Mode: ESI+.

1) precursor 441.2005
strong (>30%): 177.055 [C10H9O3+] 265.152 441.196
medium (5-30%): 99.991 100.112 [C6H14N+] 178.062 [C10H10O3+•] 180.999 223.050 [C13H7N2O2+] 237.057 264.960 267.055 278.976 334.107 338.104 341.105 384.109 391.050 417.074
Assignment: [M+H]+ of C24H28N2O6; a weak lead is Diferuloyl putrescine, COc1cc(C=CC(=O)NCCCCNC(=O)C=Cc2ccc(O)c(OC)c2)ccc1O or something close to it. Estimated probability 0.56. tR 3.4 min.
Structure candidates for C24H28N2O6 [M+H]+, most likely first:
Diferuloyl putrescine, COc1cc(C=CC(=O)NCCCCNC(=O)C=Cc2ccc(O)c(OC)c2)ccc1O (0.47)
not listed (0.53)

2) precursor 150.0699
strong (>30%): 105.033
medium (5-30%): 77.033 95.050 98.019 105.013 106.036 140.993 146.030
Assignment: Precursor loses C2H7N to 105.013. By mass alone: 95.050 C6H7O+. tR 2.9 min.

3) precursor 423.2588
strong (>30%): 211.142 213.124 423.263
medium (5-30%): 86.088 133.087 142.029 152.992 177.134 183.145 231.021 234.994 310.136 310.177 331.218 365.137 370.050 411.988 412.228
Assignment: Composition C21H35N4O5+; not identified further. A better scan would help confirm this. tR 1.9 min.

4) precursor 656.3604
strong (>30%): 337.100 338.106 339.106 385.207 386.210 656.363 [precursor]
medium (5-30%): 126.054 [C6H8NO2+] 138.047 [C11H6+•] 199.108 [C9H15N2O3+] 228.048 280.169 [C19H22NO+] 288.155 [C12H22N3O5+] 340.112 385.153 446.827 486.262 499.867 654.272
Assignment: Likely formula C29H49N7O10 ([M+H]+, ion C29H50N7O10+). A better scan would help confirm this. Estimated probability 0.79. tR 2.0 min.
Structure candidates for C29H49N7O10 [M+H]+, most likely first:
CC(N)C(=O)NC(C(=O)NC(C(=O)N1CCCC1C(=O)N1CCCC1C(=O)NC(C(=O)NC(C)C(=O)O)C(C)O)C(C)O)C(C)C (in silico) (0.11)
not listed (0.89)

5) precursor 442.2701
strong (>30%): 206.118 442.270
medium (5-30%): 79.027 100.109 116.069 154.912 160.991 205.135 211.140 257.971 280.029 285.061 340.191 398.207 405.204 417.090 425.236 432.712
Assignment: Tentative composition C25H36N3O4+. tR 2.6 min.

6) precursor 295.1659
strong (>30%): 136.075 [C8H10NO+] 295.166 [precursor]
medium (5-30%): 86.095 91.056 94.071 120.080 130.089 137.080 138.141 143.115 147.073 153.091 [C9H13O2+] 217.122 [C14H17O2+ (loss of CH6N2O2)] 228.051 247.079 248.205 291.020 291.130
Assignment: Likely H-Tyr-Leu-OH, CC(C)CC(NC(=O)C(N)Cc1ccc(O)cc1)C(=O)O or a close isomer (C15H22N2O4, [M+H]+). Estimated probability 0.76. tR 1.9 min.
Structure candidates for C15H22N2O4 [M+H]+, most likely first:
H-Tyr-Leu-OH, CC(C)CC(NC(=O)C(N)Cc1ccc(O)cc1)C(=O)O (0.22)
CCCCC(NC(=O)C(N)Cc1ccc(O)cc1)C(=O)O (0.17)
H-Tyr-Ile-OH, CCC(C)C(NC(=O)C(N)Cc1ccc(O)cc1)C(=O)O (0.05)
not listed (0.56)

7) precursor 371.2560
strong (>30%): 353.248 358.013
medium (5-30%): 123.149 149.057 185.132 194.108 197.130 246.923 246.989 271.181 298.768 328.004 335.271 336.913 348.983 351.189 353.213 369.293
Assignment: Not annotated. tR 3.6 min.

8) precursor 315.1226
strong (>30%): 149.059 [C9H9O2+ from *CCOC(=O)c1ccccc1]
medium (5-30%): 105.034 [C7H5O+ benzoyl] 150.063
Assignment: [M+H]+ of C18H18O5, probably Diethylene glycol dibenzoate, O=C(OCCOCCOC(=O)c1ccccc1)c1ccccc1. Estimated probability 0.84. tR 2.4 min.
Structure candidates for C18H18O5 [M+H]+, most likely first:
Diethylene glycol dibenzoate, O=C(OCCOCCOC(=O)c1ccccc1)c1ccccc1 (0.84)
not listed (0.16)

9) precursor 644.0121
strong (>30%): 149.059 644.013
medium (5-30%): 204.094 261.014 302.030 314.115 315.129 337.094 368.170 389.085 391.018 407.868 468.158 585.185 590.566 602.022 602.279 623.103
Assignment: No annotation. tR 2.3 min.

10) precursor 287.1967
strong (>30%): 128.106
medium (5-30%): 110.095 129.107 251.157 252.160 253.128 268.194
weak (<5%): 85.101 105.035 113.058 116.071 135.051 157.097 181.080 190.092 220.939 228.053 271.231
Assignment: Composition C14H27N2O4+; not identified further. A better scan would help confirm this. tR 2.0 min.

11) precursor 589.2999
strong (>30%): 343.164 [C19H23N2O4+] 344.166 589.305 [precursor]
medium (5-30%): 129.103 [C6H13N2O+] 164.070 [C9H10NO2+] 164.107 [C10H14NO+] 167.072 179.032 193.027 197.013 225.135 [C10H17N4O2+] 237.039 [C11H9O6+] 296.981 337.109 338.107 374.028 464.221 [C31H30NO3+] 587.289
Assignment: Tentative composition C33H41N4O6+. Estimated probability 0.59. tR 3.7 min.
Structure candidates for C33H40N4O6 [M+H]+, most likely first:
C=CC1=C(C)C(CC2=NC(=Cc3[nH]c(CC4NC(=O)C(C)=C4CC)c(C)c3CCC(=O)O)C(CCC(=O)O)=C2C)NC1=O (0.40)
not listed (0.60)

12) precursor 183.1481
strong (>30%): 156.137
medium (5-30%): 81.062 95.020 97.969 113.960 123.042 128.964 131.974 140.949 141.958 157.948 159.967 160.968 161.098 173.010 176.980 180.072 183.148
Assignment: Composition C10H19N2O+; not identified further. A better scan would help confirm this. Some main peaks are unassigned, so the spectrum may be mixed. tR 3.0 min.

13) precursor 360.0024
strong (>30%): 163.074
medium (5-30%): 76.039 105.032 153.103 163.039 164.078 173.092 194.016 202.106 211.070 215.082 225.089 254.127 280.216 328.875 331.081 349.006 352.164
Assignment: By mass alone: 153.103 C8H13N2O+, 76.039 C2H6NO2+. tR 3.1 min.

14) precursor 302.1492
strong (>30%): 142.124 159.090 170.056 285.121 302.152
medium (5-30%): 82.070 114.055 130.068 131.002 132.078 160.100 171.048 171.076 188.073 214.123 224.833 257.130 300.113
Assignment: Composition C16H20N3O3+; not identified further. A better scan would help confirm this. tR 2.3 min.

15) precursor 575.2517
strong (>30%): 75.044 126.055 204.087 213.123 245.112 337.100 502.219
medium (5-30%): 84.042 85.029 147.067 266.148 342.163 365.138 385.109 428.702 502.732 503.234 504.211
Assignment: By mass alone: 126.055 C6H8NO2+, 85.029 C4H5O2+, 75.044 C3H7O2+. tR 2.4 min.

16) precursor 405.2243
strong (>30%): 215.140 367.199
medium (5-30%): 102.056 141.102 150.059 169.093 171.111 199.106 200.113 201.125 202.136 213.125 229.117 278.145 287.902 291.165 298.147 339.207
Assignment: By mass alone: 141.102 C7H13N2O+, 102.056 C4H8NO2+. tR 2.5 min.

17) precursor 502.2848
strong (>30%): 201.124 [C9H17N2O3+] 217.117 387.228 [C20H29N5O3+•] 502.284 [precursor]
medium (5-30%): 116.072 134.081 [C5H12NO3+] 159.112 [C7H15N2O2+] 187.107 [C8H15N2O3+] 237.133 [C10H21O6+] 256.056 [C9H10N3O6+] 286.176 [C13H24N3O4+] 307.192 [C19H23N4+] 316.193 337.101 383.030 388.204 419.129 420.217
Assignment: Likely formula C22H39N5O8 ([M+H]+, ion C22H40N5O8+). A better scan would help confirm this. Estimated probability 0.81. tR 2.0 min.
Structure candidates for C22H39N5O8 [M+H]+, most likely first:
CC(C)C(NC(=O)C(N)CO)C(=O)NC(C(=O)NC(C(=O)N1CCCC1C(=O)O)C(C)O)C(C)C (0.27)
not listed (0.73)

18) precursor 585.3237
strong (>30%): 217.118 [C9H17N2O4+] 314.168 415.219 [C18H31N4O7+] 585.324 [precursor]
medium (5-30%): 116.072 126.055 [C6H8NO2+] 140.071 [C7H10NO2+] 143.117 [C7H15N2O+] 171.113 [C8H15N2O2+] 199.106 315.171 385.076 385.203 [C12H29N6O8+] 393.069 416.217 485.216 495.029 504.989
Assignment: Likely formula C26H44N6O9 ([M+H]+, ion C26H45N6O9+). A better scan would help confirm this. Estimated probability 0.89. tR 1.9 min.
Structure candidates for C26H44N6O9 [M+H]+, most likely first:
CC(N)C(=O)NC(C(=O)NC(C(=O)N1CCCC1C(=O)N1CCCC1C(=O)NC(C(=O)O)C(C)O)C(C)O)C(C)C (in silico) (0.12)
not listed (0.88)

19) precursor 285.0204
strong (>30%): 156.009 [C4H4N4OS+•] 285.022 [precursor]
medium (5-30%): 79.054 [C6H7+] 92.049 [C6H6N+] 108.044 [C6H6NO+] 132.016 148.078 155.983 157.011 191.112 199.030 239.103 257.120 265.140 266.256 268.791 269.077 283.138
Assignment: Tentatively Sulfachloropyridazine, Nc1ccc(S(=O)(=O)Nc2ccc(Cl)nn2)cc1 (C10H9ClN4O2S, [M+H]+). Class: Benzene and substituted derivatives. Estimated probability 0.58. tR 2.5 min.
Structure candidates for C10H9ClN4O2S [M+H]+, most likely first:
Sulfachloropyridazine, Nc1ccc(S(=O)(=O)Nc2ccc(Cl)nn2)cc1 (0.58)
Sulfaclozine, Nc1ccc(S(=O)(=O)Nc2cncc(Cl)n2)cc1 (0.27)
not listed (0.15)

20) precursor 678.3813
strong (>30%): 314.172 337.103 365.136 678.381 [precursor]
medium (5-30%): 126.055 [C6H8NO2+] 169.098 217.118 [C9H17N2O4+] 266.151 315.174 337.219 [C12H29N6O5+] 338.104 365.213 366.137 366.219 391.231 462.272 [C23H36N5O5+] 607.341 [C29H47N6O8+ (loss of C3H5NO)] 676.345
Assignment: Likely formula C32H51N7O9 ([M+H]+, ion C32H52N7O9+). Estimated probability 0.88. tR 2.2 min.
Structure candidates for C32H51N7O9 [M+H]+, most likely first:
CC(N)C(=O)N1CCCC1C(=O)N1CCCC1C(=O)NC(C(=O)N1CCCC1C(=O)N1CCCC1C(=O)NC(C(=O)O)C(C)O)C(C)C (in silico) (0.20)
not listed (0.80)

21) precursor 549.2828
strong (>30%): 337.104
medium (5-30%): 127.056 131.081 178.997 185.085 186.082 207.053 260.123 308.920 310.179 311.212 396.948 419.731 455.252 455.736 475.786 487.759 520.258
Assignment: By mass alone: 131.081 C5H11N2O2+. tR 2.1 min.

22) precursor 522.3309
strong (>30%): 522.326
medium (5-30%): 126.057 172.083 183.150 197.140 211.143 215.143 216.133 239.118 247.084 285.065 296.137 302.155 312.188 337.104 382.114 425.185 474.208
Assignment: Tentative composition C26H44N5O6+. A better scan would help confirm this. tR 2.5 min.

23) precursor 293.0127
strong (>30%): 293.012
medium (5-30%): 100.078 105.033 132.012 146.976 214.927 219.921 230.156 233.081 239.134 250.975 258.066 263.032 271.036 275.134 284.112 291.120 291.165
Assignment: Tentative composition C9H10N4NaO2S2+. A better scan would help confirm this. tR 2.2 min.

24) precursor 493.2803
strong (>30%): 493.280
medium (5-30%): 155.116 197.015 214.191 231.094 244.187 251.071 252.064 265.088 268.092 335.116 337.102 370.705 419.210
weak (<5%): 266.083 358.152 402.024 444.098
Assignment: Composition C28H37N4O4+; not identified further. A better scan would help confirm this. tR 2.4 min.

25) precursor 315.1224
strong (>30%): 149.059 [C9H9O2+ from *CCOC(=O)c1ccccc1]
medium (5-30%): 105.034 [C7H5O+ benzoyl] 150.063
Assignment: [M+H]+ of C18H18O5, probably Diethylene glycol dibenzoate, O=C(OCCOCCOC(=O)c1ccccc1)c1ccccc1. Estimated probability 0.84. tR 3.3 min.
Structure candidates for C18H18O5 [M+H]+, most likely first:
Diethylene glycol dibenzoate, O=C(OCCOCCOC(=O)c1ccccc1)c1ccccc1 (0.84)
not listed (0.16)

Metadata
Species: Homo sapiens
Mass spectrometer: impact
Sample: clinical group: healthy; time: day 0; method: C18 reverse phase, ESI positive, Maxis Impact HD; extract: ethanol-water (9:1); material: feces
Dataset: Malawi Legume Study
